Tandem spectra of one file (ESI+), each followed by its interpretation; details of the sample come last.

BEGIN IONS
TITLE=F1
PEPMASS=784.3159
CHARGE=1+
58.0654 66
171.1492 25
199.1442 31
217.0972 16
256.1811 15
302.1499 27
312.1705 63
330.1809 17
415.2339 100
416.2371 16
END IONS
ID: By mass alone: 171.1492 C9H19N2O+, 58.0654 C3H8N+. Formula: undetermined. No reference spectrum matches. RT = 4.6 min

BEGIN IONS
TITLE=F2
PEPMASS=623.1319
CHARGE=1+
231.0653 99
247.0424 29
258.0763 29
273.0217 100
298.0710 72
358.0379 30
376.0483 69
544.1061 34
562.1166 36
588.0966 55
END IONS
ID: Formula: undetermined. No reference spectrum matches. RT = 4.6 min

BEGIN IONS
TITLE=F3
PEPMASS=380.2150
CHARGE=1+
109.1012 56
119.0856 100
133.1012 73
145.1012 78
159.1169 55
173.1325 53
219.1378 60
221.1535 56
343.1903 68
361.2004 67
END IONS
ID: The ion is C21H31O6+. What was isolated is the M+1 isotope of that ion. RT = 4.7 min

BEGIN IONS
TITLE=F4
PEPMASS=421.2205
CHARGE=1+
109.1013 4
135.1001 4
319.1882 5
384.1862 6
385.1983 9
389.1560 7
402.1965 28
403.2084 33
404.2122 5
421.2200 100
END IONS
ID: C21H34NaO7+; most likely C21H34O7 as [M+Na]+. No structure assigned. RT = 4.7 min.
Annotated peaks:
- 109.1013: C8H13+
- 319.1882: C17H28NaO4+ (loss of C4H6O3)
- 403.2084: C21H32NaO6+ (loss of H2O)
- 421.2200: C21H34NaO7+ precursor

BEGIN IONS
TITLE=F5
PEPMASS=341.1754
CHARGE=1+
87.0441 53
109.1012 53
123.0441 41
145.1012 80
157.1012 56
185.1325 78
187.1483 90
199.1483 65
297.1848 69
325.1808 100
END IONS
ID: The ion is C21H25O4+. Another ion of the same compound would help confirm this. RT = 4.8 min.
Annotated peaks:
- 87.0441: C4H7O2+
- 109.1012: C8H13+
- 123.0441: C7H7O2+
- 145.1012: C11H13+ (loss of C10H12O4)
- 157.1012: C12H13+ (loss of C9H12O4)
- 185.1325: C14H17+ (loss of C7H8O4)
- 187.1483: C14H19+ (loss of C7H6O4)
- 199.1483: C15H19+ (loss of C6H6O4)
- 297.1848: C20H25O2+ (loss of CO2)

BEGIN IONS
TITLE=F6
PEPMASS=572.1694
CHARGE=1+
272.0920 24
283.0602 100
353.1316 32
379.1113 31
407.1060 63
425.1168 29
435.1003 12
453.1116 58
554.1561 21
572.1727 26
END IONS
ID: Ranked ion formulas (unconfirmed): C21H31N3NaO14+ 0.10. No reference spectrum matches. RT = 4.8 min

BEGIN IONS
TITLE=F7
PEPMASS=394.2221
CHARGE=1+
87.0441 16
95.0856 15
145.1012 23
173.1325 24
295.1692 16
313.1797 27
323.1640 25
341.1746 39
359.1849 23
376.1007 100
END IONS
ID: Ion formula probably C21H32NO6+. RT = 5.1 min.
Annotated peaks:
- 87.0441: C4H7O2+
- 95.0856: C7H11+
- 145.1012: C11H13+
- 173.1325: C13H17+
- 295.1692: C20H23O2+ (loss of CH9NO4)
- 313.1797: C20H25O3+ (loss of CH7NO3)
- 323.1640: C21H23O3+ (loss of H9NO3)
- 341.1746: C21H25O4+ (loss of 2 H2O + NH3)
- 359.1849: C21H27O5+ (loss of H2O + NH3)

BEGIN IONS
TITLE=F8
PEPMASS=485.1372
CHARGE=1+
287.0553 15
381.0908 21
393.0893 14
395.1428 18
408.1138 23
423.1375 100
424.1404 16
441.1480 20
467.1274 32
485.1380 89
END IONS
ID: Mass differences fit H2O to 467.1274, CO2 to 441.1480. Ranked ion formulas (unconfirmed): C24H25N2O7S+ 0.68. The first would be C24H24N2O7S as [M+H]+. If C24H25N2O7S+: main product ions: 467.1274 C24H23N2O6S+, 441.1480 C23H25N2O5S+, 423.1375 C23H23N2O4S+, 395.1428 C22H23N2O3S+, 393.0893 C21H17N2O4S+, 381.0908 C20H17N2O4S+, 287.0553 C15H11O6+. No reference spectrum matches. RT = 5.2 min

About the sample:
Species: Alternaria
Instrument: Q Exactive
Preparation in this study: 3 weeks solid Cheerios culture, ethyl acetate extraction, resuspended in 9:1 methanol-water with sulfadimethoxine; Vanquish C18 (Kinetex) reverse phase, Q Exactive Plus, positive ESI.
Sample: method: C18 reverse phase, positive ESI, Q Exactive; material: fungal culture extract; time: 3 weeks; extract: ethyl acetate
Project: Chemical and Genetic Fungal Diversity
Keywords: LCMS, ALTERNARIA
Repository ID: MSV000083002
